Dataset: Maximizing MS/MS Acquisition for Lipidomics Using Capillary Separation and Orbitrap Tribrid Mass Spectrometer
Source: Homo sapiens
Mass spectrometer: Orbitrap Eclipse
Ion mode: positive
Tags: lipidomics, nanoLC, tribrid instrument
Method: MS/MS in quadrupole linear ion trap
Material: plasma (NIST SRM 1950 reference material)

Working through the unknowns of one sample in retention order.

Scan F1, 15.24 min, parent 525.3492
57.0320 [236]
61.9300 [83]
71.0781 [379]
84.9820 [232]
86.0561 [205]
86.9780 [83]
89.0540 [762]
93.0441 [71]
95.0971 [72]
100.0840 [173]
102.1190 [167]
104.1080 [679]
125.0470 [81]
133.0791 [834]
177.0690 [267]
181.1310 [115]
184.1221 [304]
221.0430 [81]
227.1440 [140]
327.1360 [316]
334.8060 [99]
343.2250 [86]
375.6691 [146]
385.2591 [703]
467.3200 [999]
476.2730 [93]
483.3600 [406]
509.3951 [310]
No formula scored well. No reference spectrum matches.

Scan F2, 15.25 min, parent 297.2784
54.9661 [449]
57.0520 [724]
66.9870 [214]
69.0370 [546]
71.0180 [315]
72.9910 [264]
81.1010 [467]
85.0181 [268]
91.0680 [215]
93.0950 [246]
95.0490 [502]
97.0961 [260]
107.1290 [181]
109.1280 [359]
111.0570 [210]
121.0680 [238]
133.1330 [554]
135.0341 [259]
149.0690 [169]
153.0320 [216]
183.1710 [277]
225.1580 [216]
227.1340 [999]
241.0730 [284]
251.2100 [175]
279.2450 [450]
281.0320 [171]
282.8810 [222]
No formula scored well. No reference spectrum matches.

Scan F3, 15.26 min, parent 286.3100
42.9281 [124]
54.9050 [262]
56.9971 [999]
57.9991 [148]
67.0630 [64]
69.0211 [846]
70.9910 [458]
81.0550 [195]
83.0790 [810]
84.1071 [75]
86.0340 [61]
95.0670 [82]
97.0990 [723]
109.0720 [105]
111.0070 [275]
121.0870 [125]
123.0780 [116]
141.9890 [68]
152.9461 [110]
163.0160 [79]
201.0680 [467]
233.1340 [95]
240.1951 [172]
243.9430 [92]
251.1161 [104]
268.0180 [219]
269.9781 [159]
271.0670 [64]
No formula scored well. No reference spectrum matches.

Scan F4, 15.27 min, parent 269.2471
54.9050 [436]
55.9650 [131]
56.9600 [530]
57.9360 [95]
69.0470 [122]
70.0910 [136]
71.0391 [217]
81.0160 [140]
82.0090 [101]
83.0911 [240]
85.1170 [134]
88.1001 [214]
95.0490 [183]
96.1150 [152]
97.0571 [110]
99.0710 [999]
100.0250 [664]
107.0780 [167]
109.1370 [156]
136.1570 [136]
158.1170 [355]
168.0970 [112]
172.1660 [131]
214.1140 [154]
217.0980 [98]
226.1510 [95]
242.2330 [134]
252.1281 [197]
No formula scored well. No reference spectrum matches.

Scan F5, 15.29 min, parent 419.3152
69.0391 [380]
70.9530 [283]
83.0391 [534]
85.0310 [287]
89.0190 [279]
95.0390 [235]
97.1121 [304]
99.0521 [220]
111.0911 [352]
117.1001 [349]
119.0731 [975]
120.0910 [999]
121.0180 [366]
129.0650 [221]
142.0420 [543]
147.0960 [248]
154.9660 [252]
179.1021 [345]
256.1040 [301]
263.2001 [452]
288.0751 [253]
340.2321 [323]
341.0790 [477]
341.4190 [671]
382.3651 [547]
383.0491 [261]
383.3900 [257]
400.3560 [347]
Tentative composition C26H43O4+. Much of the strong signal is not assigned to this ion.

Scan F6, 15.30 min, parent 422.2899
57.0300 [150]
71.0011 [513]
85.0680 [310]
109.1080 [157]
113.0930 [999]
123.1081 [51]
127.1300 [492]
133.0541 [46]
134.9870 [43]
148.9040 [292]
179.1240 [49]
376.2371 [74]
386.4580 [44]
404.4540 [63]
Tentative composition C24H40NO5+. Much of the strong signal is not assigned to this ion.

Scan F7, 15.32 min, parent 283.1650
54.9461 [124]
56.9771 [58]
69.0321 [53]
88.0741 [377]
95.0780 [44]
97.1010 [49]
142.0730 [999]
Tentative composition C14H23N2O4+. A better scan would help confirm this.
Chance of each structure for C7H11NO2 [2M+H]+: 24% 1-morpholin-4-ylprop-2-en-1-one, C=CC(=O)N1CCOCC1 | 76% something else
Annotated peaks: 97.1010 = C7H13+

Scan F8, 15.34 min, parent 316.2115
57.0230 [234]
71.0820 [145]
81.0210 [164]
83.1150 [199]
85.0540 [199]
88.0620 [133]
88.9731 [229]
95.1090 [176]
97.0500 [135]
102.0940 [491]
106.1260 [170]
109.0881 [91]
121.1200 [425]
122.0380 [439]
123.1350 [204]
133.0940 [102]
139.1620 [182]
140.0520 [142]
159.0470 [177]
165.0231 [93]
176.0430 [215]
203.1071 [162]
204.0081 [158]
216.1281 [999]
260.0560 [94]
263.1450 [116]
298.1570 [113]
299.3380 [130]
Tentative composition C16H30NO5+. A better scan would help confirm this. Much of the strong signal is not assigned to this ion.

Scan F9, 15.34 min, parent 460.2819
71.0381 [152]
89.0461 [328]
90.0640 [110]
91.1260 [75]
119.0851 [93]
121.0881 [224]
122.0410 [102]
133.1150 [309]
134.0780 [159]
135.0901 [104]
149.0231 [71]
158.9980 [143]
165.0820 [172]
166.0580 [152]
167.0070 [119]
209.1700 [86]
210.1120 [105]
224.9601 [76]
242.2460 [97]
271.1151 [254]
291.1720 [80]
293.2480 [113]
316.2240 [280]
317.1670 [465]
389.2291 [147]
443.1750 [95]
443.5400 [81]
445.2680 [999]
Tentative composition C23H43NO6P+. Another ion of the same compound would help confirm this.

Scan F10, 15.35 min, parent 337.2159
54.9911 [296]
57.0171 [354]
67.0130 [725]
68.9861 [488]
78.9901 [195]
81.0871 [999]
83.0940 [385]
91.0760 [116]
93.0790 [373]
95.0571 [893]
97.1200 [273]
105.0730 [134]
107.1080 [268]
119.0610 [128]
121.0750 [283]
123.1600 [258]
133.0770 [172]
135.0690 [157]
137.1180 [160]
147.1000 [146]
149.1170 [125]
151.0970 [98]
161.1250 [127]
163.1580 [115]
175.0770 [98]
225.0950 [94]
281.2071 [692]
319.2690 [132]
No formula scored well. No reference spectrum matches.

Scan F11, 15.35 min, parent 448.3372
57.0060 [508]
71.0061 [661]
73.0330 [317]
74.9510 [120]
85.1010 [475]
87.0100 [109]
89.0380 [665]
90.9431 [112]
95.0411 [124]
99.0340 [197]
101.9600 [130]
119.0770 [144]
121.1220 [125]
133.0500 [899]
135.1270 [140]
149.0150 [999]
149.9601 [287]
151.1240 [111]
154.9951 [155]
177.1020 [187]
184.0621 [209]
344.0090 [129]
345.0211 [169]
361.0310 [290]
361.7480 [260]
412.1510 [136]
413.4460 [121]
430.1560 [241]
No formula scored well. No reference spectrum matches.

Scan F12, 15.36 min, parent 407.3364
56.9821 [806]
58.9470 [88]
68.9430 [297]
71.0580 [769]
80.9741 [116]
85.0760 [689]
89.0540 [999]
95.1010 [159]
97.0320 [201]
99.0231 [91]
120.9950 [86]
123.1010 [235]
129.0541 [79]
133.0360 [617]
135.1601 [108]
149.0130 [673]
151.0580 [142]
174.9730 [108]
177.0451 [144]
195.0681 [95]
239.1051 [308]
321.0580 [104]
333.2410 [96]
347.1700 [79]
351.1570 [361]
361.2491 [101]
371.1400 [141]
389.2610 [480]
No formula scored well. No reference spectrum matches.

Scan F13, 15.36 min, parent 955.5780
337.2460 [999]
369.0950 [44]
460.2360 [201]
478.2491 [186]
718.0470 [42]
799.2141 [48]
Tentative composition C46H89N2O14P2+. Another ion of the same compound would help confirm this.

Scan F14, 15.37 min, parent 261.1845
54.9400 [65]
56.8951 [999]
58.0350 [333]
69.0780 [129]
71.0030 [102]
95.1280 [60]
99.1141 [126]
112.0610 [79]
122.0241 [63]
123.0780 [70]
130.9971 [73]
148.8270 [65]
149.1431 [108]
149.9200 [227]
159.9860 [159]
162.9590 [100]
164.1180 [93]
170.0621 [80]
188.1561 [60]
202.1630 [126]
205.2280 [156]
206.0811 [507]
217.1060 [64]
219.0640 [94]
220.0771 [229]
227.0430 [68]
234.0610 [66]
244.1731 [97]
No formula scored well. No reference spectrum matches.

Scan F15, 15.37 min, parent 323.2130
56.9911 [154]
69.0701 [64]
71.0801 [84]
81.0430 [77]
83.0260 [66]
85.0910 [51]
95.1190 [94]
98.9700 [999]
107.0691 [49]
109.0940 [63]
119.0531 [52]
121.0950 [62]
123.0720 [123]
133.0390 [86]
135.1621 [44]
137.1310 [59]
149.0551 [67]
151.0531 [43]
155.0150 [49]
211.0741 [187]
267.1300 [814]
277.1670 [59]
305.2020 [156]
Neutral losses: H2O to 305.2020. No formula scored well. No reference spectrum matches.

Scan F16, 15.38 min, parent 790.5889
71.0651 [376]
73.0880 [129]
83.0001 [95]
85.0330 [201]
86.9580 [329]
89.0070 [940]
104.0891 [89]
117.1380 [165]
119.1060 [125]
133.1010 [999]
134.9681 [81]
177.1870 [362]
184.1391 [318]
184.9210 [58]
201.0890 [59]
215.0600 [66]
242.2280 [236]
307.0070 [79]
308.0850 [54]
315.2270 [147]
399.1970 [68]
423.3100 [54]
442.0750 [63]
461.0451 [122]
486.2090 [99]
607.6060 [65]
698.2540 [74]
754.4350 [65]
No formula scored well. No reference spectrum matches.

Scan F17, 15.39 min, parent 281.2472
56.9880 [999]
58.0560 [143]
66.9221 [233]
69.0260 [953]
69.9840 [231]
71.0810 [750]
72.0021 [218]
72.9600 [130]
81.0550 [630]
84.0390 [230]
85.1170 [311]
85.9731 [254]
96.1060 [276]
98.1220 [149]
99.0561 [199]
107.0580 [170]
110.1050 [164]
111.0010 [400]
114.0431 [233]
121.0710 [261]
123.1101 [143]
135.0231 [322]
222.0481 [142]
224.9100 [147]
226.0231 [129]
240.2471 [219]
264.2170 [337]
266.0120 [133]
Tentative composition C18H33O2+. A better scan would help confirm this. Much of the strong signal is not assigned to this ion.

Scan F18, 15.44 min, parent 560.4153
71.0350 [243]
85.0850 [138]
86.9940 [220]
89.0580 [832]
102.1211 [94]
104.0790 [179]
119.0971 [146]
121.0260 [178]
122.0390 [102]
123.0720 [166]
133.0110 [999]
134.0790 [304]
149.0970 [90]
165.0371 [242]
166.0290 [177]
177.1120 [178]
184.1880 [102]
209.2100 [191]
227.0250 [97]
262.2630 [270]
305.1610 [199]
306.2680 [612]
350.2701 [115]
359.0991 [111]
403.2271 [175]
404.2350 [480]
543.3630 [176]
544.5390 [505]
Ion formula C30H58NO8+; adduct and structure open. A better scan would help confirm this. Much of the strong signal is not assigned to this ion.

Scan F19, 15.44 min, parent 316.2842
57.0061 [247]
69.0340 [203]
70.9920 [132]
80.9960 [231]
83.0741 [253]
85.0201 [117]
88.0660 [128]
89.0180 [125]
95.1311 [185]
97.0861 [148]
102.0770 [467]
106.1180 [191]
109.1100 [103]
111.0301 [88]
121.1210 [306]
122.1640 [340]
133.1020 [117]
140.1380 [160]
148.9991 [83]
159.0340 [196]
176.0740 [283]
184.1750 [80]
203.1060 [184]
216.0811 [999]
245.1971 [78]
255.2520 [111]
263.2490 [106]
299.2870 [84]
Tentative composition C18H38NO3+. Much of the strong signal is not assigned to this ion.
